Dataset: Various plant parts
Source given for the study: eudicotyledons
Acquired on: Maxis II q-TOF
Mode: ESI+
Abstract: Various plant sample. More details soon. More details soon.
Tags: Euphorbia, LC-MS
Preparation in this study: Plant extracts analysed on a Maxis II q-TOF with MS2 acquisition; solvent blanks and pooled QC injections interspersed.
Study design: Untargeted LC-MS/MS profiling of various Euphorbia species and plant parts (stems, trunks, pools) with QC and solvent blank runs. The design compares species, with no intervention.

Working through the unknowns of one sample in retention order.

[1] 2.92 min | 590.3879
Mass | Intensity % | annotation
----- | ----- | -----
83.0493 | 37 | C5H7O+
93.0683 | 55 | 
95.0480 | 44 | 
95.0857 | 47 | C7H11+
97.0642 | 30 | C6H9O+
105.0701 | 67 | C8H9+
107.0855 | 87 | C8H11+
109.0640 | 45 | C7H9O+
119.0850 | 67 | C9H11+
121.1010 | 50 | 
125.0975 | 62 | 
131.0849 | 40 | C10H11+
133.1016 | 100 | 
135.1171 | 61 | 
145.1002 | 50 | C11H13+
147.1204 | 65 | 
149.0957 | 38 | C10H13O+
157.1005 | 59 | C12H13+
159.1162 | 50 | 
163.1123 | 35 | C11H15O+
171.1159 | 41 | C13H15+
175.1473 | 30 | 
Annotation?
Best ion formula, uncertain: C30H56NO10+.

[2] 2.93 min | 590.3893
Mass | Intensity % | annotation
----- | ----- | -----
81.0707 | 44 | C6H9+
93.0699 | 54 | C7H9+
95.0477 | 35 | 
95.0863 | 28 | C7H11+
105.0698 | 50 | C8H9+
107.0853 | 100 | C8H11+
109.0645 | 37 | C7H9O+
109.0999 | 28 | 
119.0853 | 48 | C9H11+
125.0973 | 32 | 
131.0848 | 65 | C10H11+
133.1008 | 49 | 
135.0794 | 26 | C9H11O+
135.1164 | 55 | 
137.0989 | 33 | 
145.1001 | 66 | 
147.1169 | 44 | 
149.0956 | 38 | C10H13O+
157.1005 | 34 | C12H13+
159.1178 | 46 | 
161.1333 | 38 | 
177.1297 | 36 | 
What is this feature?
Best ion formula, uncertain: C30H56NO10+.

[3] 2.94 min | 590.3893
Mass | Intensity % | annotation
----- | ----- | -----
81.0700 | 30 | C6H9+
83.0495 | 29 | C5H7O+
91.0551 | 30 | C7H7+
93.0698 | 62 | C7H9+
95.0473 | 42 | 
95.0853 | 31 | C7H11+
105.0686 | 57 | 
107.0864 | 100 | C8H11+
109.1020 | 63 | C8H13+
119.0854 | 45 | C9H11+
121.1018 | 41 | 
125.0954 | 45 | C8H13O+
131.0854 | 54 | C10H11+
133.1014 | 55 | 
135.0808 | 30 | C9H11O+
135.1164 | 60 | 
145.1005 | 71 | C11H13+
147.1164 | 41 | 
149.0952 | 46 | C10H13O+
157.0997 | 31 | 
159.1154 | 55 | 
163.1094 | 32 | 
Which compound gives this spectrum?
Best ion formula, uncertain: C30H56NO10+.

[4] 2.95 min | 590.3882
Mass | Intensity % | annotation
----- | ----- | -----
79.0545 | 30 | C6H7+
81.0702 | 44 | C6H9+
93.0705 | 83 | C7H9+
95.0523 | 45 | 
95.0853 | 59 | C7H11+
105.0698 | 91 | C8H9+
107.0848 | 100 | C8H11+
109.0655 | 62 | C7H9O+
109.1018 | 62 | C8H13+
125.0947 | 42 | 
131.0846 | 53 | C10H11+
133.1029 | 84 | 
135.1141 | 51 | 
143.0873 | 39 | 
145.1017 | 71 | C11H13+
147.1173 | 40 | 
151.1127 | 34 | 
157.1012 | 48 | C12H13+
159.1199 | 65 | 
171.1149 | 30 | 
173.1328 | 40 | C13H17+
189.1264 | 38 | C13H17O+
Identity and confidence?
Best ion formula, uncertain: C30H56NO10+.

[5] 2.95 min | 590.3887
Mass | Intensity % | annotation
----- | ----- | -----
81.0706 | 35 | C6H9+
91.0530 | 37 | 
93.0683 | 54 | 
95.0502 | 32 | 
95.0838 | 56 | 
105.0702 | 42 | C8H9+
107.0862 | 100 | C8H11+
109.0635 | 29 | 
109.1000 | 41 | 
119.0852 | 66 | C9H11+
121.1005 | 62 | 
125.0948 | 60 | 
133.1010 | 70 | 
135.1173 | 55 | 
145.1001 | 68 | 
147.1161 | 37 | 
149.0955 | 33 | C10H13O+
151.1108 | 27 | C10H15O+
157.1029 | 28 | 
159.1147 | 43 | 
171.1149 | 31 | 
189.1268 | 31 | C13H17O+
Annotation?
Best ion formula, uncertain: C30H56NO10+.

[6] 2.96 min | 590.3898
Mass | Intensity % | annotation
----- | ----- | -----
81.0701 | 54 | C6H9+
93.0709 | 67 | 
95.0496 | 69 | C6H7O+
95.0857 | 62 | C7H11+
105.0694 | 78 | C8H9+
107.0843 | 100 | 
109.0646 | 52 | C7H9O+
109.1005 | 51 | C8H13+
119.0844 | 47 | 
121.1019 | 41 | 
125.0952 | 64 | C8H13O+
131.0846 | 34 | C10H11+
133.1009 | 75 | 
135.0799 | 33 | C9H11O+
135.1160 | 83 | 
145.0996 | 52 | 
147.1171 | 51 | 
151.1116 | 46 | C10H15O+
157.1008 | 49 | C12H13+
159.1157 | 63 | 
171.1147 | 40 | 
175.1489 | 44 | 
What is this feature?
Best ion formula, uncertain: C30H56NO10+.

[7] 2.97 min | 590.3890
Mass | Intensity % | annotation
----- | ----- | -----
81.0715 | 32 | 
91.0561 | 50 | 
93.0703 | 82 | C7H9+
95.0488 | 50 | C6H7O+
95.0872 | 54 | 
105.0702 | 56 | C8H9+
107.0846 | 100 | C8H11+
109.1011 | 70 | C8H13+
119.0851 | 29 | C9H11+
121.0645 | 31 | C8H9O+
125.0961 | 54 | C8H13O+
129.0746 | 30 | 
131.0856 | 57 | C10H11+
133.0997 | 67 | 
135.1172 | 72 | 
143.0866 | 31 | 
145.1010 | 88 | C11H13+
147.1173 | 29 | 
149.0974 | 44 | 
157.1004 | 30 | C12H13+
159.1176 | 49 | 
173.1318 | 36 | C13H17+
Best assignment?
Best ion formula, uncertain: C30H56NO10+.

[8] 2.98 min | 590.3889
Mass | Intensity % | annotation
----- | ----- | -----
79.0538 | 43 | C6H7+
81.0701 | 40 | C6H9+
91.0552 | 71 | C7H7+
93.0683 | 70 | 
95.0502 | 33 | 
95.0851 | 57 | C7H11+
105.0702 | 65 | C8H9+
107.0859 | 100 | C8H11+
109.0651 | 51 | C7H9O+
119.0853 | 49 | C9H11+
121.0989 | 68 | 
125.0956 | 61 | C8H13O+
131.0848 | 68 | C10H11+
133.1019 | 75 | 
135.1157 | 75 | 
143.0849 | 34 | C11H11+
145.1008 | 68 | C11H13+
147.1165 | 36 | 
151.1158 | 35 | 
159.1150 | 52 | 
161.1314 | 40 | 
171.1137 | 41 | 
Best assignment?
Best ion formula, uncertain: C30H56NO10+.

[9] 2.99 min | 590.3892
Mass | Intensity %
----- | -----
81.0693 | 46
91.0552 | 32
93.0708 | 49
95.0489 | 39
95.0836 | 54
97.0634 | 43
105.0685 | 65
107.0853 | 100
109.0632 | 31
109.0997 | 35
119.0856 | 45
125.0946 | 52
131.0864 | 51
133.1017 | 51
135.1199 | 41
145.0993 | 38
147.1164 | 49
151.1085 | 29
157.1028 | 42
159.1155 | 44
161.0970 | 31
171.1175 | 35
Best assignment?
Low-mass fragments fit 171.1175 C13H15+, 119.0856 C9H11+, 107.0853 C8H11+, 81.0693 C6H9+.

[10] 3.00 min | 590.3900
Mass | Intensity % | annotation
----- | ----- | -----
79.0534 | 31 | C6H7+
81.0699 | 52 | C6H9+
91.0533 | 33 | C7H7+
93.0705 | 65 | C7H9+
95.0502 | 42 | 
95.0859 | 45 | C7H11+
105.0708 | 38 | C8H9+
107.0848 | 90 | C8H11+
109.0637 | 75 | 
109.1010 | 63 | C8H13+
119.0866 | 37 | 
123.1202 | 33 | 
125.0946 | 71 | 
133.1003 | 82 | 
135.1168 | 45 | 
143.0860 | 34 | C11H11+
145.1004 | 100 | C11H13+
147.1164 | 71 | 
149.1316 | 41 | 
151.1115 | 47 | C10H15O+
157.1034 | 40 | 
175.1475 | 32 | 
Which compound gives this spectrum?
Best ion formula, uncertain: C30H56NO10+.

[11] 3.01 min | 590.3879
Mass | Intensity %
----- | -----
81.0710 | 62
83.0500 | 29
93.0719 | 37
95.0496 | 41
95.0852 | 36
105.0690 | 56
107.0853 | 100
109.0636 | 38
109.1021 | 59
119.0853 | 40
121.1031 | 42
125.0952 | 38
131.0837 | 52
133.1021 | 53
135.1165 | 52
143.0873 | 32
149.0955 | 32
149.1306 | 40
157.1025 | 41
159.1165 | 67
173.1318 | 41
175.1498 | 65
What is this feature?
Low-mass fragments fit 173.1318 C13H17+, 119.0853 C9H11+, 107.0853 C8H11+, 95.0852 C7H11+, 95.0496 C6H7O+.

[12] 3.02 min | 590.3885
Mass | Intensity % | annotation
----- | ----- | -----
81.0715 | 53 | 
93.0692 | 66 | C7H9+
95.0481 | 29 | 
95.0863 | 55 | C7H11+
105.0705 | 55 | C8H9+
107.0859 | 100 | C8H11+
109.0671 | 46 | 
119.0849 | 25 | C9H11+
121.0991 | 32 | 
123.0800 | 35 | C8H11O+
125.0942 | 42 | 
131.0846 | 49 | C10H11+
133.1021 | 46 | 
135.0804 | 32 | C9H11O+
135.1178 | 62 | 
145.1019 | 35 | C11H13+
147.1170 | 39 | 
149.1302 | 24 | 
151.1119 | 28 | C10H15O+
157.0984 | 38 | 
159.1184 | 25 | 
175.1487 | 40 | 
What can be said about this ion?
Best ion formula, uncertain: C30H56NO10+.

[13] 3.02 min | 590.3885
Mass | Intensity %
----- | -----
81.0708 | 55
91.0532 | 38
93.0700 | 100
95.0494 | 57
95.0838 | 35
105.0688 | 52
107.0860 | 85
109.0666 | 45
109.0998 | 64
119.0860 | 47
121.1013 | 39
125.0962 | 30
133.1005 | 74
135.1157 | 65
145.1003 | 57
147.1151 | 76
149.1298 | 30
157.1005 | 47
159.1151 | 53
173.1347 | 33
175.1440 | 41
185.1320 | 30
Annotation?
Low-mass fragments fit 157.1005 C12H13+, 125.0962 C8H13O+, 119.0860 C9H11+, 107.0860 C8H11+, 95.0494 C6H7O+, 93.0700 C7H9+.

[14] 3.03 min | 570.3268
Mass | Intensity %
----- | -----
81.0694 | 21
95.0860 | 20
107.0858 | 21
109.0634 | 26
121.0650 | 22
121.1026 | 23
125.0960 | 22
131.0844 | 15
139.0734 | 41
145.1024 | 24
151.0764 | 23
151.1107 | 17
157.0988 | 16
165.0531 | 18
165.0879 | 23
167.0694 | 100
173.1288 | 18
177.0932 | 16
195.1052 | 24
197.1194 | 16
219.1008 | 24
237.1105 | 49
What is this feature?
Best ion formula, uncertain: C29H48NO10+.

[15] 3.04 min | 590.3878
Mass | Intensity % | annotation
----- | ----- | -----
79.0538 | 21 | C6H7+
81.0695 | 33 | C6H9+
91.0539 | 31 | C7H7+
93.0703 | 40 | C7H9+
95.0487 | 33 | C6H7O+
95.0854 | 26 | C7H11+
105.0695 | 19 | C8H9+
107.0855 | 100 | C8H11+
109.0644 | 38 | C7H9O+
109.1011 | 43 | C8H13+
121.1000 | 28 | 
125.0953 | 36 | C8H13O+
131.0856 | 44 | C10H11+
133.1023 | 33 | 
135.0812 | 33 | C9H11O+
135.1155 | 51 | 
145.0987 | 59 | 
147.1153 | 39 | 
149.0939 | 23 | 
149.1336 | 27 | 
157.1009 | 37 | C12H13+
159.1185 | 35 | 
What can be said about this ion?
Best ion formula, uncertain: C30H56NO10+.

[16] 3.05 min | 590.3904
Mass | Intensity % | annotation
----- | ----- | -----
81.0695 | 63 | C6H9+
93.0699 | 62 | C7H9+
95.0466 | 29 | 
95.0869 | 37 | 
105.0695 | 30 | C8H9+
107.0855 | 100 | C8H11+
109.0646 | 32 | C7H9O+
109.1009 | 71 | C8H13+
119.0848 | 68 | C9H11+
121.1017 | 34 | 
125.0954 | 35 | C8H13O+
131.0862 | 48 | C10H11+
133.1005 | 60 | 
135.1156 | 64 | 
143.0833 | 36 | 
145.1001 | 72 | C11H13+
147.1201 | 31 | 
151.1131 | 29 | 
171.1184 | 39 | 
173.1318 | 31 | C13H17+
175.1471 | 50 | 
189.1287 | 28 | 
Identity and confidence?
Best ion formula, uncertain: C30H56NO10+.

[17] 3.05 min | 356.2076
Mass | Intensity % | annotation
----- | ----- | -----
81.0682 | 8 | 
93.0718 | 11 | 
95.0842 | 9 | 
99.0421 | 9 | 
107.0862 | 16 | C8H11+
109.1005 | 15 | C8H13+
111.0815 | 6 | 
121.1021 | 18 | 
123.0798 | 6 | C8H11O+
123.1166 | 100 | 
124.1232 | 6 | 
133.1029 | 13 | 
137.0975 | 7 | 
138.1037 | 6 | 
139.1136 | 13 | 
145.1007 | 6 | C11H13+
151.1096 | 9 | 
159.1189 | 6 | 
163.1121 | 6 | C11H15O+
183.1212 | 7 | 
307.1877 | 10 | 
356.2107 | 8 | C18H30NO6+ (precursor)
Best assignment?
Best ion formula, uncertain: C18H30NO6+. This scan alone may not settle the call.

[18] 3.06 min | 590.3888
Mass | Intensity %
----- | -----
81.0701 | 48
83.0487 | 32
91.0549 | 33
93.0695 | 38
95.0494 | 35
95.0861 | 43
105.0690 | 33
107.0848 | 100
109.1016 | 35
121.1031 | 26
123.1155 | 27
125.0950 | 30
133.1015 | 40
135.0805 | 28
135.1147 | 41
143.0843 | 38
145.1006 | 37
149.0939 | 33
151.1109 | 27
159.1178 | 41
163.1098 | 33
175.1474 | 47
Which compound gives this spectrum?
Low-mass fragments fit 145.1006 C11H13+, 135.0805 C9H11O+, 109.1016 C8H13+, 107.0848 C8H11+, 95.0861 C7H11+, 95.0494 C6H7O+, 93.0695 C7H9+, 91.0549 C7H7+, 81.0701 C6H9+. Often a marker: 91.0549 (benzyl or tropylium); isomers are possible.

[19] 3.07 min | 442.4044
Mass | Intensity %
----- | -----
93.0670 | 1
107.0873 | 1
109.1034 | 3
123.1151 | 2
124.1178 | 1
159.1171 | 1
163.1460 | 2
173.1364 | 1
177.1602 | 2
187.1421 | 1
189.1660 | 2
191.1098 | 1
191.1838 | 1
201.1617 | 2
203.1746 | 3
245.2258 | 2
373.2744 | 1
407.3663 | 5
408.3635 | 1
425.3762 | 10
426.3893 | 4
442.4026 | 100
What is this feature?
Best ion formula, uncertain: C30H52NO+.

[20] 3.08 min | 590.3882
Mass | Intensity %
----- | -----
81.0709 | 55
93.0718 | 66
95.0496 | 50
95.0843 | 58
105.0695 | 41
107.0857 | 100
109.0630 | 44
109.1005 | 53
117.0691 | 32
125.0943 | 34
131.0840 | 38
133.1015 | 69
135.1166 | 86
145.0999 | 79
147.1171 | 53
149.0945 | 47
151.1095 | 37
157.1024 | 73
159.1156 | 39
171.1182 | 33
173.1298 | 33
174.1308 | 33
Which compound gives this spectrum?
Low-mass fragments fit 117.0691 C9H9+, 109.1005 C8H13+, 107.0857 C8H11+, 105.0695 C8H9+, 95.0496 C6H7O+.

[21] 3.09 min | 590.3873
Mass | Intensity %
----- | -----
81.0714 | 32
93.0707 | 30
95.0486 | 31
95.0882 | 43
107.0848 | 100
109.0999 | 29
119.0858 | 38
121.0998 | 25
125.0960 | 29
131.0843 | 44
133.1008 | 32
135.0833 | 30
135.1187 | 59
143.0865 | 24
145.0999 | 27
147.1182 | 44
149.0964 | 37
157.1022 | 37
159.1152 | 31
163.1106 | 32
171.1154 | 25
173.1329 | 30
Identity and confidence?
Low-mass fragments fit 173.1329 C13H17+, 149.0964 C10H13O+, 125.0960 C8H13O+, 119.0858 C9H11+, 107.0848 C8H11+.

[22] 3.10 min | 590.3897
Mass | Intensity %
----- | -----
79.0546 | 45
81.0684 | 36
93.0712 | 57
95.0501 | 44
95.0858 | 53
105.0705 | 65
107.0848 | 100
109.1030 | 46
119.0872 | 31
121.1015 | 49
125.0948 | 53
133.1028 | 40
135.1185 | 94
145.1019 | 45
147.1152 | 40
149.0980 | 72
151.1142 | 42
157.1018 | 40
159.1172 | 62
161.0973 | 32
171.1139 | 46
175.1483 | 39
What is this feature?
Low-mass fragments fit 157.1018 C12H13+, 145.1019 C11H13+, 107.0848 C8H11+, 105.0705 C8H9+, 95.0858 C7H11+, 79.0546 C6H7+.
